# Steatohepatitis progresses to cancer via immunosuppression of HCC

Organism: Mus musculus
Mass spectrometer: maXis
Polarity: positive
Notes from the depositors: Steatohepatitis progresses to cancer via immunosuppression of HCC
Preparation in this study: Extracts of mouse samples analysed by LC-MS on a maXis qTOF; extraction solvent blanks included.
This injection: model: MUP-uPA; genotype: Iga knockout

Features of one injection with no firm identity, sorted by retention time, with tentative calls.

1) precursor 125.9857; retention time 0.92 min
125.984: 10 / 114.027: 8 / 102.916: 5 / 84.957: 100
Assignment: Likely calcium adduct ion: CaC3H4NO2+. A better scan would help confirm this. Estimated probability 0.82.

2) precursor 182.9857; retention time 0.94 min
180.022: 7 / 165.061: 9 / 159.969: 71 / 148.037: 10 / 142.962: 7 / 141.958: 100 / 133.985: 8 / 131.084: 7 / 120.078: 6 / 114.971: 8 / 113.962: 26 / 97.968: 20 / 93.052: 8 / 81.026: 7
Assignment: Likely inorganic or metal-containing ion. Estimated probability 0.80.

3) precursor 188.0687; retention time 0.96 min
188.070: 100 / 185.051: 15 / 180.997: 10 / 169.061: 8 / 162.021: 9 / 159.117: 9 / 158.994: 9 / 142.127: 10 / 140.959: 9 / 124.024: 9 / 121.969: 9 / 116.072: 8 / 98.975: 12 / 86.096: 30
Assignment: Low-mass fragments fit 116.072 C5H10NO2+.

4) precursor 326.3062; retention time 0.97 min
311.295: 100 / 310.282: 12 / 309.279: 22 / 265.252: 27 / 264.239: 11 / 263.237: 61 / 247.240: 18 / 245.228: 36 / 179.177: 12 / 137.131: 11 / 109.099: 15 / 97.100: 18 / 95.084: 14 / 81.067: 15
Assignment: The ion is C20H40NO2+.

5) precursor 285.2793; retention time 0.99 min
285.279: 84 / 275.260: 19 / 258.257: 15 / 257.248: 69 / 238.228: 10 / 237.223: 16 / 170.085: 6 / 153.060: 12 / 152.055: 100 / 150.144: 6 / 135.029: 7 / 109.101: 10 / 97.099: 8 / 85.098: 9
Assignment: Ion formula probably C18H37O2+. A better scan would help confirm this.

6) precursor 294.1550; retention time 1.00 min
294.152: 28 C12H24NO7+ (precursor) / 279.100: 5 / 277.162: 5 / 277.142: 8 / 276.145: 100 C12H22NO6+ (loss of H2O) / 258.141: 15 / 230.140: 32 C11H20NO4+ (loss of CH2O2 + H2O) / 212.130: 15 / 210.110: 10 / 182.079: 5 / 164.109: 11 / 110.057: 5 / 99.044: 5 C5H7O2+ / 86.090: 6
Assignment: Ion formula probably C12H24NO7+. Estimated probability 0.85.

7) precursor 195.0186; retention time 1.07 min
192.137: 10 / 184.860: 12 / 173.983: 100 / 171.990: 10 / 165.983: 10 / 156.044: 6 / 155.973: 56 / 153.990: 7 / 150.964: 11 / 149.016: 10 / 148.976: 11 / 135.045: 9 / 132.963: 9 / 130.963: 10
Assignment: Likely inorganic or metal-containing ion. Estimated probability 0.80.

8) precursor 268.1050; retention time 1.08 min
268.107: 16 C10H14N5O4+ (precursor) / 221.153: 9 / 184.007: 7 / 177.011: 14 / 152.057: 100 / 149.011: 15 / 138.046: 13 / 137.045: 88 C5H5N4O+ / 136.061: 40 C5H6N5+ / 130.998: 9 / 121.080: 8 / 121.034: 7 / 120.077: 10 C3H10N3O2+ / 110.033: 7
Assignment: C10H14N5O4+; most likely C10H13N5O4 as [M+H]+. No structure assigned. Estimated probability 0.84.
Ranked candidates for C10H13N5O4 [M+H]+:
  Nc1nc(=O)c2ncn(C3OC(CO)CC3O)c2[nH]1 0.10
  5'-Deoxyguanosine, CC1OC(n2cnc3c(=O)[nH]c(N)nc32)C(O)C1O 0.07
  Oxetanocin G, N=c1nc(O)c2ncn(C3OC(CO)C3CO)c2[nH]1 0.05
  none of these 0.78

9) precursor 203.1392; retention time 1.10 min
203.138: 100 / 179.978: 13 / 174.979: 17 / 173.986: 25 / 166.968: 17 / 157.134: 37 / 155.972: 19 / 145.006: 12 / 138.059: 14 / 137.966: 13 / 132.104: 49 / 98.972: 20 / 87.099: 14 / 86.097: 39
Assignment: C9H19N2O3+; most likely C9H18N2O3 as [M+H]+. No structure assigned. Much of the strong signal is not assigned to this ion.

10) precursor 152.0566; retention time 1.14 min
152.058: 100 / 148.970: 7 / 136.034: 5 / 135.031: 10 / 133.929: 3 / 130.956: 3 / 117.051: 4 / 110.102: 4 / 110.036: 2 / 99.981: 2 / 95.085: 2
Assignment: Losses from the precursor: NH3 to 135.031.

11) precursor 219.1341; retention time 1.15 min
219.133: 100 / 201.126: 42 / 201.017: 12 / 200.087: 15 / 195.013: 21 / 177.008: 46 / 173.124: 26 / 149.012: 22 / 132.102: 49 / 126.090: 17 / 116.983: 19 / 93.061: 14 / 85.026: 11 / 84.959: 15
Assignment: C9H19N2O4+; most likely C9H18N2O4 as [M+H]+. No structure assigned. Much of the strong signal is not assigned to this ion.

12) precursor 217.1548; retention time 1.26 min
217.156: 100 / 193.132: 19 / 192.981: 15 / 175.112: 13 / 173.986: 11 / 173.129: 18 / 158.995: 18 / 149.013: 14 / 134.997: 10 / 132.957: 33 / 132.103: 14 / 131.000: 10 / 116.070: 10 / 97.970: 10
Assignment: The ion is C10H21N2O3+. A better scan would help confirm this.

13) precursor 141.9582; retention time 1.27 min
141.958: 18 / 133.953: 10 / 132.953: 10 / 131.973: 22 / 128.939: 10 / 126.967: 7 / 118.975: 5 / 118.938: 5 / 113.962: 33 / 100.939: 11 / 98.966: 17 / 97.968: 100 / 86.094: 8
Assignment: Likely inorganic or metal-containing ion. Estimated probability 0.80.

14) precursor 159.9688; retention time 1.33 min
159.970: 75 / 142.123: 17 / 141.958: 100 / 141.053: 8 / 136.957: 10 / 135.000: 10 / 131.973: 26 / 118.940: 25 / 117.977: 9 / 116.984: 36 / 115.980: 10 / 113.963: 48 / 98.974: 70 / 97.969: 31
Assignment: Likely inorganic or metal-containing ion. A better scan would help confirm this. Estimated probability 0.71.

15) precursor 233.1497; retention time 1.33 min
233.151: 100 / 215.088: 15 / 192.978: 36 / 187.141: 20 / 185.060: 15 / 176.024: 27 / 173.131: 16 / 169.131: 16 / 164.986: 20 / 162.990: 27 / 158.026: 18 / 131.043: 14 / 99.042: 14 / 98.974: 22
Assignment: Ion formula probably C10H21N2O4+. A better scan would help confirm this. Much of the strong signal is not assigned to this ion.

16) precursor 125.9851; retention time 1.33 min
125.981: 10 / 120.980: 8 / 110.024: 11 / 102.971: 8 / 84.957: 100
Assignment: Likely inorganic or metal-containing ion. Estimated probability 0.80.

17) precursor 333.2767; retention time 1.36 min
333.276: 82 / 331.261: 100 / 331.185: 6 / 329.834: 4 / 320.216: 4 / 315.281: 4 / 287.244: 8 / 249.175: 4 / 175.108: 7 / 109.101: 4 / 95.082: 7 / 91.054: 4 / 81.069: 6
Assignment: Ion formula probably C20H38NaO2+.

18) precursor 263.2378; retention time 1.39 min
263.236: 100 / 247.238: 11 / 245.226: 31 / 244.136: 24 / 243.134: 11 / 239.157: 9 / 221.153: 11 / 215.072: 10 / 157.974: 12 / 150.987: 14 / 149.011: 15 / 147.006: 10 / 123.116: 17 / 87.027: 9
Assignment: Ion formula probably C18H31O+.

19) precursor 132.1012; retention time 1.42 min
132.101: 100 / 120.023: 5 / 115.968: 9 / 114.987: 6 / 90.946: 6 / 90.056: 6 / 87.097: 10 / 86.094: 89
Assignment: Ion formula probably C6H14NO2+. A better scan would help confirm this.

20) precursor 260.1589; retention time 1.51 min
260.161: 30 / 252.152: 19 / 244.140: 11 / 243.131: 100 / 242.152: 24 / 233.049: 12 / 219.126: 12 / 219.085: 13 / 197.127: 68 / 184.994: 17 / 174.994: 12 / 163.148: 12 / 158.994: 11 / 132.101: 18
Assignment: The ion is C11H22N3O4+. A better scan would help confirm this.

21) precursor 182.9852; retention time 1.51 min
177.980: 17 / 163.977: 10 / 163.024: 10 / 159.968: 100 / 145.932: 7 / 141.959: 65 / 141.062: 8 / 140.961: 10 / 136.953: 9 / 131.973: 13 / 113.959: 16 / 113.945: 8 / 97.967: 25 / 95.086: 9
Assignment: Likely inorganic or metal-containing ion. Estimated probability 0.80.

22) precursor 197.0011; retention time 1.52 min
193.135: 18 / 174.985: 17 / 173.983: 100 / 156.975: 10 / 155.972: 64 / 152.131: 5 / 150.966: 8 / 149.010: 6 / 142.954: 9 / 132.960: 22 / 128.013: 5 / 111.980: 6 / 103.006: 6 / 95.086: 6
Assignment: Likely inorganic or metal-containing ion. Estimated probability 0.80.

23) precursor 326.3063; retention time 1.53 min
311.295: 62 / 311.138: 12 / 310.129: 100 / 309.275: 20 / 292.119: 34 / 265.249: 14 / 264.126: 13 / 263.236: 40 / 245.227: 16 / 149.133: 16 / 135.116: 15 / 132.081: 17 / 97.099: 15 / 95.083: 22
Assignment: Ion formula probably C20H40NO2+. A better scan would help confirm this. Much of the strong signal is not assigned to this ion.

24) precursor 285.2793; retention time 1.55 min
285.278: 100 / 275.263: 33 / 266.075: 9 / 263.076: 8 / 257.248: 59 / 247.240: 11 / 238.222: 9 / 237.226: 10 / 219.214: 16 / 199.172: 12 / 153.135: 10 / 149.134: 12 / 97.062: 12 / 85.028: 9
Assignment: [M+H]+ of C18H36O2; a weak lead is ethyl hexadecanoate, CCCCCCCCCCCCCCCC(=O)OCC or something close to it.

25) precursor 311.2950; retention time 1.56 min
311.295: 100 C20H39O2+ (precursor) / 309.277: 21 / 266.258: 11 / 265.254: 57 C18H33O+ (loss of C2H6O) / 264.240: 16 / 263.236: 22 C18H31O+ (loss of C2H8O) / 247.241: 45 C18H31+ (loss of C2H8O2) / 245.225: 26 C18H29+ (loss of C2H10O2) / 135.115: 12 / 121.100: 12 C9H13+ / 109.099: 10 / 97.099: 18 / 95.084: 13 / 81.067: 10
Assignment: Probably FA 18:1 ethyl ester, C20H38O2, as [M+H]+. A better scan would help confirm this. Estimated probability 0.82.

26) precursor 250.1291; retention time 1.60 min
250.133: 26 / 246.113: 9 / 243.142: 10 / 232.997: 13 / 205.140: 9 / 204.086: 100 C8H14NO5+ (loss of C2H6O) / 191.018: 10 / 186.075: 44 C8H12NO4+ (loss of C2H8O2) / 168.063: 27 / 149.020: 9 / 144.064: 45 C6H10NO3+ / 138.055: 14 C7H8NO2+ / 126.054: 79 C6H8NO2+ / 84.043: 9
Assignment: Tentatively CCOC1OC(CO)C(O)C(O)C1NC(C)=O (C10H19NO6, [M+H]+). Estimated probability 0.59.
Ranked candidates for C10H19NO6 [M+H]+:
  CCOC1OC(CO)C(O)C(O)C1NC(C)=O 0.59
  none of these 0.41

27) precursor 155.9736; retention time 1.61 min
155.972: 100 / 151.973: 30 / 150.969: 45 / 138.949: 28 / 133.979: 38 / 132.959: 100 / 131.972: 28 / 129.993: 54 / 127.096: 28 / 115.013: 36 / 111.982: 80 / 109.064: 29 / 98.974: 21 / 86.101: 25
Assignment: Likely inorganic or metal-containing ion. A better scan would help confirm this. Estimated probability 0.77.

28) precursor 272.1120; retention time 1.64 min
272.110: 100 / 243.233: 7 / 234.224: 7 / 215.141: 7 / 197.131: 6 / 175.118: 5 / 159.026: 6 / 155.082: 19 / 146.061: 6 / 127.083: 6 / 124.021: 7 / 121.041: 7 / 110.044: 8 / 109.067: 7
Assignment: The ion is C10H19NNaO6+. This ion alone may not settle the call.

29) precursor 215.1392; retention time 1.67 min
215.139: 100 C10H19N2O3+ (precursor) / 209.987: 7 / 203.157: 7 / 202.143: 9 / 200.132: 10 / 198.079: 7 / 197.105: 6 / 195.071: 6 / 193.135: 9 / 165.060: 6 / 157.010: 8 / 129.100: 6 / 118.074: 7 / 116.070: 86 C5H10NO2+ (loss of C5H9NO)
Assignment: Ion formula probably C10H19N2O3+. Estimated probability 0.59.
